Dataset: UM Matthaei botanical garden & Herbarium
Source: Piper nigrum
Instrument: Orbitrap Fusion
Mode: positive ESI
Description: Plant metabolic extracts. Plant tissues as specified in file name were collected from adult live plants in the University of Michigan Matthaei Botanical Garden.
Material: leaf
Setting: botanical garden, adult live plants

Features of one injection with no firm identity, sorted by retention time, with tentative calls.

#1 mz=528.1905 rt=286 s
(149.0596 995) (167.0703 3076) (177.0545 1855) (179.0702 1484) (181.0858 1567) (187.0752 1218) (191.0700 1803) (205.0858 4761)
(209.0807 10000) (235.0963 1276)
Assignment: Ion formula probably C24H34NO10S+. Estimated probability 0.74.
Peak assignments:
- m/z 235.0963 C13H15O4+
- m/z 209.0807 C11H13O4+
- m/z 205.0858 C12H13O3+
- m/z 191.0700 C11H11O3+
- m/z 187.0752 C12H11O2+
- m/z 181.0858 C10H13O3+
- m/z 179.0702 C10H11O3+
- m/z 177.0545 C10H9O3+
- m/z 167.0703 C9H11O3+
- m/z 149.0596 C9H9O2+

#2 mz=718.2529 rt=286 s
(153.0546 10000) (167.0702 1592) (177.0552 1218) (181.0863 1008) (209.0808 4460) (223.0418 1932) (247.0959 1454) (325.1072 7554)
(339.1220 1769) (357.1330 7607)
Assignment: Tentative formulas, best first: C29H45NNaO18+, score 0.43.

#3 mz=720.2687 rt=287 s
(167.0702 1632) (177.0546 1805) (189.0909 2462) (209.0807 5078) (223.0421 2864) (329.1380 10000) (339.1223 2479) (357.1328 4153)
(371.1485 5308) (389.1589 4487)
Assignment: Ion formula probably C29H47NNaO18+. This ion alone may not settle the call. Estimated probability 0.58.
Peak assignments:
- m/z 209.0807 C11H13O4+
- m/z 189.0909 C12H13O2+
- m/z 177.0546 C10H9O3+
- m/z 167.0702 C9H11O3+

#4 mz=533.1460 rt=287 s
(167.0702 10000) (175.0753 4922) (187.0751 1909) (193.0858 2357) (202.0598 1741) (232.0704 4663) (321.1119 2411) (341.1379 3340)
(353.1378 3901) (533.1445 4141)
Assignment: Ion formula probably C24H30NaO10S+. A better scan would help confirm this. Estimated probability 0.76.
Peak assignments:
- m/z 533.1445 precursor
- m/z 321.1119 C18H18NaO4+
- m/z 232.0704 C11H13NaO4+•
- m/z 202.0598 C10H11NaO3+•
- m/z 193.0858 C11H13O3+
- m/z 187.0751 C12H11O2+
- m/z 175.0753 C11H11O2+
- m/z 167.0702 C9H11O3+

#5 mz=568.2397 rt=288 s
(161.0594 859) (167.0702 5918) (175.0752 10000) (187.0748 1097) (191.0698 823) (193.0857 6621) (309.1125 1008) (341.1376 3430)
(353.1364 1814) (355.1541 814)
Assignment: [M+NH4]+ of C27H34O12; a weak lead is COc1cc(C2Oc3c(OC)cc(C=CCO)cc3C2COC2OC(CO)C(O)C(O)C2O)cc(OC)c1O or something close to it. Estimated probability 0.52.
Peak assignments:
- m/z 355.1541 C21H23O5+
- m/z 341.1376 C20H21O5+
- m/z 309.1125 C19H17O4+
- m/z 193.0857 C11H13O3+
- m/z 191.0698 C11H11O3+
- m/z 187.0748 C12H11O2+
- m/z 175.0752 C11H11O2+
- m/z 167.0702 C9H11O3+
- m/z 161.0594 C10H9O2+

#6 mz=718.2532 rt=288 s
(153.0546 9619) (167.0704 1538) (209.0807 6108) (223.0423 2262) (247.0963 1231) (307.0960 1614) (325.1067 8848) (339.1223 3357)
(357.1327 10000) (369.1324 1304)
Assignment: Tentative formulas, best first: C29H45NNaO18+, score 0.45.

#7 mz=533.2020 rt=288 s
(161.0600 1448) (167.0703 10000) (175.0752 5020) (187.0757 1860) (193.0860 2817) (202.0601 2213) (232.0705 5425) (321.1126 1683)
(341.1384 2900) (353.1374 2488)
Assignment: [M+H-H2O]+ of C27H34O12; a weak lead is COc1cc(C2Oc3c(OC)cc(C=CCO)cc3C2COC2OC(CO)C(O)C(O)C2O)cc(OC)c1O or something close to it. Estimated probability 0.51.
Peak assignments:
- m/z 353.1374 C21H21O5+
- m/z 341.1384 C20H21O5+
- m/z 321.1126 C20H17O4+
- m/z 193.0860 C11H13O3+
- m/z 187.0757 C12H11O2+
- m/z 175.0752 C11H11O2+
- m/z 167.0703 C9H11O3+
- m/z 161.0600 C10H9O2+

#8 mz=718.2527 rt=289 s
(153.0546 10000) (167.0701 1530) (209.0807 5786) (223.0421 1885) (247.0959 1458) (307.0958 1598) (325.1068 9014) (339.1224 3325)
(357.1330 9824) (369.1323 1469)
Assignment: Tentative formulas, best first: C29H45NNaO18+, score 0.42.

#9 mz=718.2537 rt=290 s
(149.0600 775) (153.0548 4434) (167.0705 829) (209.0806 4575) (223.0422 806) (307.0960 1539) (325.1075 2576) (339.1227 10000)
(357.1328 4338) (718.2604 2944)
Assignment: Tentative formulas, best first: C29H45NNaO18+, score 0.50.

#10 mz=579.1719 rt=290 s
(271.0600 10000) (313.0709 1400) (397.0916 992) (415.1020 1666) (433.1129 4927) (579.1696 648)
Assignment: C27H31O14+; most likely C27H30O14 as [M+H]+. No structure assigned. Estimated probability 1.00.
Structure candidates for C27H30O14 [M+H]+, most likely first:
- 0.15 Vitexin-2''-O-rhamnoside, CC1OC(OC2C(c3c(O)cc(O)c4c(=O)cc(-c5ccc(O)cc5)oc34)OC(CO)C(O)C2O)C(O)C(O)C1O
- 0.85 something else
Peak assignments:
- m/z 579.1696 precursor
- m/z 433.1129 C21H21O10+
- m/z 415.1020 C21H19O9+
- m/z 397.0916 C21H17O8+
- m/z 313.0709 C17H13O6+
- m/z 271.0600 C15H11O5+

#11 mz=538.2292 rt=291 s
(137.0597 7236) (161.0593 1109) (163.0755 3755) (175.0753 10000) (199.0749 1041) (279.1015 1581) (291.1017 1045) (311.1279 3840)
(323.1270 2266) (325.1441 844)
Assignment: [M+NH4]+ of C26H32O11; a weak lead is COc1cc(C2Oc3c(OC)cc(C=CCO)cc3C2COC2OC(CO)C(O)C(O)C2O)ccc1O or something close to it. Estimated probability 0.52.
Structure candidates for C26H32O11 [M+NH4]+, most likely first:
- 0.30 Dehydrodiconiferyl alcohol 4-O-beta-D-glucopyranoside, COc1cc(C2Oc3c(OC)cc(C=CCO)cc3C2CO)ccc1OC1OC(CO)C(O)C(O)C1O
- 0.05 COc1cc(C2Oc3c(OC)cc(C=CCO)cc3C2COC2OC(CO)C(O)C(O)C2O)ccc1O
- 0.05 COc1cc(C2Oc3c(OC)cc(C=CCOC4OC(CO)C(O)C(O)C4O)cc3C2CO)ccc1O
- 0.60 something else
Peak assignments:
- m/z 325.1441 C20H21O4+
- m/z 311.1279 C19H19O4+
- m/z 291.1017 C19H15O3+
- m/z 279.1015 C18H15O3+
- m/z 199.0749 C13H11O2+
- m/z 175.0753 C11H11O2+
- m/z 163.0755 C10H11O2+
- m/z 161.0593 C10H9O2+
- m/z 137.0597 C8H9O2+

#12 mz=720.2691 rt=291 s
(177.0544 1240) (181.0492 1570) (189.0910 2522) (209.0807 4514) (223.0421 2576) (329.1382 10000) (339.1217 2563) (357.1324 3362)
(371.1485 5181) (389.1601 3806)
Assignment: Tentative formulas, best first: C31H46NO18+, score 0.35.

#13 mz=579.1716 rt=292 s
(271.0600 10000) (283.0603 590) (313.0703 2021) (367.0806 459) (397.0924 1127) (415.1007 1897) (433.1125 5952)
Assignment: C27H31O14+; most likely C27H30O14 as [M+H]+. No structure assigned. Estimated probability 1.00.
Structure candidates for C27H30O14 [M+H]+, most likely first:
- 0.15 Vitexin-2''-O-rhamnoside, CC1OC(OC2C(c3c(O)cc(O)c4c(=O)cc(-c5ccc(O)cc5)oc34)OC(CO)C(O)C2O)C(O)C(O)C1O
- 0.85 something else
Peak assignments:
- m/z 433.1125 C21H21O10+
- m/z 397.0924 C21H17O8+
- m/z 367.0806 C20H15O7+
- m/z 313.0703 C17H13O6+
- m/z 283.0603 C16H11O5+
- m/z 271.0600 C15H11O5+

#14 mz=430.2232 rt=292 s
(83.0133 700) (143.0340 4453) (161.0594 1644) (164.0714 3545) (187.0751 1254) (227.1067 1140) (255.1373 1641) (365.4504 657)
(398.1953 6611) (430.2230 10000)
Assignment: Ion formula probably C24H32NO6+. Estimated probability 0.80.
Peak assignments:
- m/z 430.2230 precursor
- m/z 398.1953 C23H28NO5+ (CH4O lost)
- m/z 255.1373 C17H19O2+
- m/z 227.1067 C15H15O2+
- m/z 187.0751 C12H11O2+
- m/z 164.0714 C9H10NO2+
- m/z 161.0594 C10H9O2+
- m/z 143.0340 C6H7O4+
- m/z 83.0133 C4H3O2+

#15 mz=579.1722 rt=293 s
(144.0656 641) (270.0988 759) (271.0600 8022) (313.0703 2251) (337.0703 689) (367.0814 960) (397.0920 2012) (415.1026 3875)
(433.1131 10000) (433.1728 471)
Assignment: C27H31O14+; most likely C27H30O14 as [M+H]+. No structure assigned. Estimated probability 0.98.
Structure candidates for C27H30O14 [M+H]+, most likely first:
- 0.15 Vitexin-2''-O-rhamnoside, CC1OC(OC2C(c3c(O)cc(O)c4c(=O)cc(-c5ccc(O)cc5)oc34)OC(CO)C(O)C2O)C(O)C(O)C1O
- 0.85 something else
Peak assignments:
- m/z 433.1131 C21H21O10+
- m/z 415.1026 C21H19O9+
- m/z 397.0920 C21H17O8+
- m/z 367.0814 C20H15O7+
- m/z 337.0703 C19H13O6+
- m/z 313.0703 C17H13O6+
- m/z 271.0600 C15H11O5+

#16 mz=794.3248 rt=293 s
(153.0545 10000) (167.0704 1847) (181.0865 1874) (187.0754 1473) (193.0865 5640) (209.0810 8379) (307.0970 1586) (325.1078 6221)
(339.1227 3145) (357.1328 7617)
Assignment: [M+NH4]+ of C38H48O17; a weak lead is COc1cc(C(O)C(CO)Oc2c(OC)cc(C3OC(c4cc(OC)c(O)c(OC)c4)C4COCC34)cc2OC)ccc1OC1OC(CO)C(O)C(O)C1O or something close to it. Estimated probability 0.51.
Peak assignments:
- m/z 357.1328 C20H21O6+
- m/z 339.1227 C20H19O5+
- m/z 325.1078 C19H17O5+
- m/z 307.0970 C19H15O4+
- m/z 209.0810 C11H13O4+
- m/z 193.0865 C11H13O3+
- m/z 187.0754 C12H11O2+
- m/z 181.0865 C10H13O3+
- m/z 167.0704 C9H11O3+
- m/z 153.0545 C8H9O3+

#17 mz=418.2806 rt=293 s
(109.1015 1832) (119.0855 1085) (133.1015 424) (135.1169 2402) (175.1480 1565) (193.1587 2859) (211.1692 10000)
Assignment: C21H40NO7+; most likely C21H36O7 as [M+NH4]+. No structure assigned. Estimated probability 0.88.
Peak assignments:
- m/z 211.1692 C13H23O2+
- m/z 193.1587 C13H21O+
- m/z 175.1480 C13H19+
- m/z 135.1169 C10H15+
- m/z 133.1015 C10H13+
- m/z 119.0855 C9H11+
- m/z 109.1015 C8H13+

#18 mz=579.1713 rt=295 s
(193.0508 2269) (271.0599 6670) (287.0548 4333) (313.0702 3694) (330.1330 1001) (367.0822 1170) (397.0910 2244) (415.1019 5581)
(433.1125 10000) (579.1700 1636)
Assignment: C27H31O14+; most likely C27H30O14 as [M+H]+. No structure assigned. Estimated probability 0.94.
Structure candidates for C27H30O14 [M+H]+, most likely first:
- 0.15 Vitexin-2''-O-rhamnoside, CC1OC(OC2C(c3c(O)cc(O)c4c(=O)cc(-c5ccc(O)cc5)oc34)OC(CO)C(O)C2O)C(O)C(O)C1O
- 0.85 something else
Peak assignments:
- m/z 579.1700 precursor
- m/z 433.1125 C21H21O10+
- m/z 415.1019 C21H19O9+
- m/z 397.0910 C21H17O8+
- m/z 367.0822 C20H15O7+
- m/z 330.1330 C15H22O8+•
- m/z 313.0702 C17H13O6+
- m/z 287.0548 C15H11O6+
- m/z 271.0599 C15H11O5+
- m/z 193.0508 C10H9O4+

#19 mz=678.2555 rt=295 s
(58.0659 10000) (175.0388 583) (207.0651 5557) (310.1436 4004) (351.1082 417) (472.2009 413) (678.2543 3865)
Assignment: Fragments with one fitting formula: 58.0659 C3H8N+. Tentative formulas, best first: C36H40NO12+, score 0.44.

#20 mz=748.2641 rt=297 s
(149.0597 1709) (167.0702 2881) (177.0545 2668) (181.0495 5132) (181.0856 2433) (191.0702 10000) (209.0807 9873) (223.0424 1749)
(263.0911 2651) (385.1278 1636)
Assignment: Tentative formulas, best first: C32H46NO19+, score 0.31.

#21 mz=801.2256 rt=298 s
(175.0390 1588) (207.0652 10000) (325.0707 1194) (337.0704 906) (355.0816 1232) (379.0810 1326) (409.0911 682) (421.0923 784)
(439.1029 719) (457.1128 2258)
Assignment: [M+H]+ of C38H40O19; a weak lead is COc1cc(C=CC(=O)OC2C(c3c(O)c(C4OC(CO)C(O)C(O)C4O)c4oc(-c5ccc(O)cc5)cc(=O)c4c3O)OC(CO)C(O)C2O)cc(OC)c1O or something close to it. Estimated probability 0.52.
Structure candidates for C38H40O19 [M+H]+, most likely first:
- 0.30 COc1cc(C=CC(=O)OC2C(c3c(O)c(C4OC(CO)C(O)C(O)C4O)c(O)c4c(=O)cc(-c5ccc(O)cc5)oc34)OC(CO)C(O)C2O)cc(OC)c1O
- 0.26 COc1cc(C=CC(=O)OC2C(c3c(O)c(C4OC(CO)C(O)C(O)C4O)c4oc(-c5ccc(O)cc5)cc(=O)c4c3O)OC(CO)C(O)C2O)cc(OC)c1O
- 0.44 something else
Peak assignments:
- m/z 457.1128 C23H21O10+
- m/z 439.1029 C23H19O9+
- m/z 421.0923 C23H17O8+
- m/z 409.0911 C22H17O8+
- m/z 379.0810 C21H15O7+
- m/z 355.0816 C19H15O7+
- m/z 337.0704 C19H13O6+
- m/z 325.0707 C18H13O6+
- m/z 207.0652 C11H11O4+
- m/z 175.0390 C10H7O3+

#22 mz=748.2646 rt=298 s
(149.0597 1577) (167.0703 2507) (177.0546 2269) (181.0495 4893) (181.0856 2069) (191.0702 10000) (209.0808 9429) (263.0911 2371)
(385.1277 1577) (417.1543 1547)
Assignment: Tentative formulas, best first: C32H46NO19+, score 0.40.

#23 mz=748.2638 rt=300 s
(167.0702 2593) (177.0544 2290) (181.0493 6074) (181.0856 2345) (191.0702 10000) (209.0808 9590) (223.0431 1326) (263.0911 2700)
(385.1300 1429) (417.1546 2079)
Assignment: Tentative formulas, best first: C32H46NO19+, score 0.28.

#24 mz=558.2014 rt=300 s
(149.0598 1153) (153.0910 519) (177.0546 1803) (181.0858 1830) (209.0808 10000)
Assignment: C25H36NO11S+; most likely C25H32O11S as [M+NH4]+. No structure assigned. Estimated probability 0.82.
Peak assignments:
- m/z 209.0808 C11H13O4+
- m/z 181.0858 C10H13O3+
- m/z 177.0546 C10H9O3+
- m/z 153.0910 C9H13O2+
- m/z 149.0598 C9H9O2+

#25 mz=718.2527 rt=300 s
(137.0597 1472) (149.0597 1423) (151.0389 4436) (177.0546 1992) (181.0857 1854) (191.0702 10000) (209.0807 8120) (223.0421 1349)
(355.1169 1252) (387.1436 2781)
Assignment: Tentative formulas, best first: C31H44NO18+, score 0.10; C26H44N3O20+, score 0.10; C29H45NNaO18+, score 0.10.

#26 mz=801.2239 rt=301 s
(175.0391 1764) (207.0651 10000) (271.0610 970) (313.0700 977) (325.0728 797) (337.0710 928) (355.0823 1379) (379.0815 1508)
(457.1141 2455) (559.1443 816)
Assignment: [M+H]+ of C38H40O19; a weak lead is COc1cc(C=CC(=O)OC2C(c3c(O)c(C4OC(CO)C(O)C(O)C4O)c4oc(-c5ccc(O)cc5)cc(=O)c4c3O)OC(CO)C(O)C2O)cc(OC)c1O or something close to it. Estimated probability 0.52.
Structure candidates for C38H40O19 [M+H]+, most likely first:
- 0.30 COc1cc(C=CC(=O)OC2C(c3c(O)c(C4OC(CO)C(O)C(O)C4O)c(O)c4c(=O)cc(-c5ccc(O)cc5)oc34)OC(CO)C(O)C2O)cc(OC)c1O
- 0.26 COc1cc(C=CC(=O)OC2C(c3c(O)c(C4OC(CO)C(O)C(O)C4O)c4oc(-c5ccc(O)cc5)cc(=O)c4c3O)OC(CO)C(O)C2O)cc(OC)c1O
- 0.44 something else
Peak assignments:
- m/z 559.1443 C27H27O13+
- m/z 457.1141 C23H21O10+
- m/z 379.0815 C21H15O7+
- m/z 355.0823 C19H15O7+
- m/z 337.0710 C19H13O6+
- m/z 325.0728 C18H13O6+
- m/z 313.0700 C17H13O6+
- m/z 271.0610 C15H11O5+
- m/z 207.0651 C11H11O4+
- m/z 175.0391 C10H7O3+

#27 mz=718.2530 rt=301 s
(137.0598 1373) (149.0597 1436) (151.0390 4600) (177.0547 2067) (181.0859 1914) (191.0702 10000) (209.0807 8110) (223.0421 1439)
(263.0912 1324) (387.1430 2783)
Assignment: Tentative formulas, best first: C31H44NO18+, score 0.23; C38H40NO13+, score 0.10.

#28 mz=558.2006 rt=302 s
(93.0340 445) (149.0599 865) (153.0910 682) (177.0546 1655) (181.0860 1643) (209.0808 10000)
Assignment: C25H36NO11S+; most likely C25H32O11S as [M+NH4]+. No structure assigned. Estimated probability 0.82.
Peak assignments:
- m/z 209.0808 C11H13O4+
- m/z 181.0860 C10H13O3+
- m/z 177.0546 C10H9O3+
- m/z 153.0910 C9H13O2+
- m/z 149.0599 C9H9O2+
- m/z 93.0340 C6H5O+

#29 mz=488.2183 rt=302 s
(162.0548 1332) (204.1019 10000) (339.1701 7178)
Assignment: Ion formula probably C28H30N3O5+. Estimated probability 0.83.
Peak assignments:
- m/z 339.1701 C20H23N2O3+
- m/z 204.1019 C12H14NO2+
- m/z 162.0548 C9H8NO2+

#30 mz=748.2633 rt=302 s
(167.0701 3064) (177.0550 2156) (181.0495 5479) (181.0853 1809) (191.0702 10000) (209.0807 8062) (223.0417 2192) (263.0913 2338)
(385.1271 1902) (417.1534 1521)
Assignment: Tentative formulas, best first: C25H51NO22P+, score 0.16; C30H47NNaO19+, score 0.11; C32H46NO19+, score 0.10.

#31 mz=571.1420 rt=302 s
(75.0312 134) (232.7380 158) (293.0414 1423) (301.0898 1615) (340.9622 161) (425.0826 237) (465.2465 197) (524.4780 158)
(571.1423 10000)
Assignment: Ion formula probably C26H28NaO13+. A better scan would help confirm this. Estimated probability 0.86.
Peak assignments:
- m/z 571.1423 precursor
- m/z 301.0898 C11H18NaO8+
- m/z 293.0414 C15H10NaO5+

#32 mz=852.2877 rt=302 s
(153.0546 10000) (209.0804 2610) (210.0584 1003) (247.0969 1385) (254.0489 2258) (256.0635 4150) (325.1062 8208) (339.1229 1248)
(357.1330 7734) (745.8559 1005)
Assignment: Ion formula probably C39H50NO20+. This ion alone may not settle the call. Estimated probability 0.64.
Peak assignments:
- m/z 357.1330 C20H21O6+
- m/z 339.1229 C20H19O5+
- m/z 325.1062 C19H17O5+
- m/z 247.0969 C14H15O4+
- m/z 209.0804 C11H13O4+
- m/z 153.0546 C8H9O3+

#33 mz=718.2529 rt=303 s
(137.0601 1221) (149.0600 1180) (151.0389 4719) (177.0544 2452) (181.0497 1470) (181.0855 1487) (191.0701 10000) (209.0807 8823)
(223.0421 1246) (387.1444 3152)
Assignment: Tentative formulas, best first: C31H44NO18+, score 0.16; C38H40NO13+, score 0.10.

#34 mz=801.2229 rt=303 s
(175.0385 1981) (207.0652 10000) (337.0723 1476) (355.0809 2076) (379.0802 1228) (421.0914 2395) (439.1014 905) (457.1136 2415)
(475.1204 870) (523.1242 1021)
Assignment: [M+H]+ of C38H40O19; a weak lead is COc1cc(C=CC(=O)OC2C(c3c(O)c(C4OC(CO)C(O)C(O)C4O)c4oc(-c5ccc(O)cc5)cc(=O)c4c3O)OC(CO)C(O)C2O)cc(OC)c1O or something close to it. Estimated probability 0.52.
Structure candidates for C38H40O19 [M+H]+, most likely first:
- 0.30 COc1cc(C=CC(=O)OC2C(c3c(O)c(C4OC(CO)C(O)C(O)C4O)c(O)c4c(=O)cc(-c5ccc(O)cc5)oc34)OC(CO)C(O)C2O)cc(OC)c1O
- 0.26 COc1cc(C=CC(=O)OC2C(c3c(O)c(C4OC(CO)C(O)C(O)C4O)c4oc(-c5ccc(O)cc5)cc(=O)c4c3O)OC(CO)C(O)C2O)cc(OC)c1O
- 0.44 something else
Peak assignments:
- m/z 523.1242 C27H23O11+
- m/z 457.1136 C23H21O10+
- m/z 439.1014 C23H19O9+
- m/z 421.0914 C23H17O8+
- m/z 379.0802 C21H15O7+
- m/z 355.0809 C19H15O7+
- m/z 337.0723 C19H13O6+
- m/z 207.0652 C11H11O4+
- m/z 175.0385 C10H7O3+
